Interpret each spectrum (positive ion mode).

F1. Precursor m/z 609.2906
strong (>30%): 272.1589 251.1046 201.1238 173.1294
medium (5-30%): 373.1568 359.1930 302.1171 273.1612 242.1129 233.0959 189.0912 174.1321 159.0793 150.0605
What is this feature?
C27H41N6O10+; most likely C27H40N6O10 as [M+H]+. No structure assigned. This scan alone may not settle the call. Eluted at 3.2 min.
Peaks:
373.1568: C11H25N4O10+
272.1589: C7H22N5O6+
201.1238: C9H17N2O3+
189.0912: C12H13O2+
173.1294: C8H17N2O2+
159.0793: C9H9N3+•

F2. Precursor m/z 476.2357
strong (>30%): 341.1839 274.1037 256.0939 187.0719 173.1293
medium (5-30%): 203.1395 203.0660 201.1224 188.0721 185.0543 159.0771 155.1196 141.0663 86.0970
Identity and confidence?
By mass alone: 159.0771 C6H11N2O3+, 155.1196 C8H15N2O+, 141.0663 C6H9N2O2+, 86.0970 C5H12N+. Often a marker: 86.0970 (leucine or isoleucine immonium); isomers are possible. Eluted at 0.9 min.

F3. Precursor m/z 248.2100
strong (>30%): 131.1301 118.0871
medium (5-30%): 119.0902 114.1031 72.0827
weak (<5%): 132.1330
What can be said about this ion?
By mass alone: 131.1301 C5H15N4+. Eluted at 0.2 min.

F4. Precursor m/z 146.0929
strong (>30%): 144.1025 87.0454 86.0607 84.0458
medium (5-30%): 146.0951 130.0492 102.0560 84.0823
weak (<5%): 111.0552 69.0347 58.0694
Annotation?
C5H12N3O2+; most likely C5H11N3O2 as [M+H]+. No structure assigned. Class: Carboxylic acids and derivatives. Eluted at 0.3 min.
Peaks:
111.0552: C5H7N2O+
102.0560: C4H8NO2+
87.0454: C4H7O2+
86.0607: C4H8NO+
84.0458: C4H6NO+
Ranked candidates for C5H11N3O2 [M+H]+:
4-guanidinobutanoic acid, NC(N)=NCCCC(=O)O 0.38
none of these 0.62

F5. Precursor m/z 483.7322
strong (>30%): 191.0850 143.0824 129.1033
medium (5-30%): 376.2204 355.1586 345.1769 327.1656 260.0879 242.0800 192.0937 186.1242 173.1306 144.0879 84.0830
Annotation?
By mass alone: 129.1033 C6H13N2O+. Eluted at 2.9 min.

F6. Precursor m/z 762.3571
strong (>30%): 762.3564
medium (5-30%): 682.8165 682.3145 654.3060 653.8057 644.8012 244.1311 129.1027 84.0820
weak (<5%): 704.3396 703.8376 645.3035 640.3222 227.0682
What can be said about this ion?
By mass alone: 84.0820 C5H10N+. Often a marker: 84.0820 (lysine or pipecolate immonium); isomers are possible. Eluted at 3.1 min.

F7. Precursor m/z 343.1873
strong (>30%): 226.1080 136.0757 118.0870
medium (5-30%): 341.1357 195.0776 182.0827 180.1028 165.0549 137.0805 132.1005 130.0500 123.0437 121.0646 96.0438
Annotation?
Ion formula probably C16H27N2O6+. Eluted at 0.4 min.
Peaks:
226.1080: C11H16NO4+
195.0776: C9H11N2O3+
182.0827: C9H12NO3+
180.1028: C10H14NO2+
165.0549: C9H9O3+
136.0757: C8H10NO+
130.0500: C5H8NO3+
121.0646: C8H9O+
118.0870: C5H12NO2+

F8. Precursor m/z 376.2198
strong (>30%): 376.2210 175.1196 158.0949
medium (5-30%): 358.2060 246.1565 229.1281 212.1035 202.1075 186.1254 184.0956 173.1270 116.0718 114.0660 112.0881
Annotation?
Ion formula probably C15H30N5O6+. Eluted at 0.5 min.
Peaks:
376.2210: precursor
246.1565: C9H20N5O3+
212.1035: C9H14N3O3+
186.1254: C8H16N3O2+
184.0956: C7H12N4O2+•
175.1196: C6H15N4O2+
116.0718: C5H10NO2+
114.0660: C4H8N3O+
112.0881: C5H10N3+

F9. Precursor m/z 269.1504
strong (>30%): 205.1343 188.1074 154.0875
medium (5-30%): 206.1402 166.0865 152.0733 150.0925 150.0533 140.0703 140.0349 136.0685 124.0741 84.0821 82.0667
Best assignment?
Ion formula probably C13H21N2O4+. Eluted at 0.4 min.
Peaks:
205.1343: C12H17N2O+
188.1074: C12H14NO+
166.0865: C9H12NO2+
154.0875: C8H12NO2+
150.0925: C9H12NO+
140.0349: C6H6NO3+
84.0821: C5H10N+
82.0667: C5H8N+
Ranked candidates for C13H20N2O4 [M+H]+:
Dihydroxymelphalan, NC(Cc1ccc(N(CCO)CCO)cc1)C(=O)O 0.13
none of these 0.87

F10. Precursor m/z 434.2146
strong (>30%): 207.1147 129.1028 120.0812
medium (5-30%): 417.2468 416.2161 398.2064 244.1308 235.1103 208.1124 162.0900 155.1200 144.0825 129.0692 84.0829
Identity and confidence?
By mass alone: 144.0825 C10H10N+, 120.0812 C8H10N+. Often a marker: 120.0812 (phenylalanine immonium); isomers are possible. Eluted at 1.9 min.

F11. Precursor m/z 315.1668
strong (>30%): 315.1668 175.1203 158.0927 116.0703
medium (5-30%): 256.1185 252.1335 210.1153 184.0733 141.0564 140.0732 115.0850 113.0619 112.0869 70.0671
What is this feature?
C13H23N4O5+; most likely C13H22N4O5 as [M+H]+. No structure assigned. Eluted at 0.5 min.
Peaks:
315.1668: precursor
256.1185: C12H18NO5+
184.0733: C7H10N3O3+
175.1203: C6H15N4O2+
158.0927: C6H12N3O2+
141.0564: C7H9O3+
112.0869: C5H10N3+

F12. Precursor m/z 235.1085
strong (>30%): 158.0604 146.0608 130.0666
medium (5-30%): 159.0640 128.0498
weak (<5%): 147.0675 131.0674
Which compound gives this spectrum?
[M+H]+ of C12H14N2O3; best candidate, uncertain: Bacilsubteramide A, CC(=O)NCCC1(O)C(=O)Nc2ccccc21. Eluted at 1.0 min.
Peaks:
158.0604: C10H8NO+
146.0608: C9H8NO+
130.0666: C9H8N+
128.0498: C9H6N+
Ranked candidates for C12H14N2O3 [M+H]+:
Bacilsubteramide A, CC(=O)NCCC1(O)C(=O)Nc2ccccc21 0.66
none of these 0.34

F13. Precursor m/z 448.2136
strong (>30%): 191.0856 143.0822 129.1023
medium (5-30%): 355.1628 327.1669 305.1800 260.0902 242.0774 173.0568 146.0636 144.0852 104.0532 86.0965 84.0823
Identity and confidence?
By mass alone: 143.0822 C6H11N2O2+, 86.0965 C5H12N+, 84.0823 C5H10N+. Tentative formulas, best first: C19H34N3O7S+ 0.13. Eluted at 2.6 min.

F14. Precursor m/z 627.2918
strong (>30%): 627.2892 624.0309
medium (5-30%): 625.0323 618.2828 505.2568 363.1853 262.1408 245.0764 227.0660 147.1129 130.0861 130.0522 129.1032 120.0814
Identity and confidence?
By mass alone: 147.1129 C6H15N2O2+, 129.1032 C6H13N2O+, 120.0814 C8H10N+. Often a marker: 120.0814 (phenylalanine immonium); isomers are possible. Eluted at 2.8 min.

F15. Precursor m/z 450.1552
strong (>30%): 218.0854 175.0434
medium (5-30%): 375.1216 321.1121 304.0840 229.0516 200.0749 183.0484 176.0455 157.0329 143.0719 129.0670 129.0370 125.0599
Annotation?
Precursor loses C5H7NO3 to 321.1121. By mass alone: 143.0719 C7H11O3+. Eluted at 0.6 min.

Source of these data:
Source given for the study: food metagenome
Mass spectrometer: maXis
Sample: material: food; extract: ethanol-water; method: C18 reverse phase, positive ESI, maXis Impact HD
Dataset: GFOP - Food - Plate1-26;28
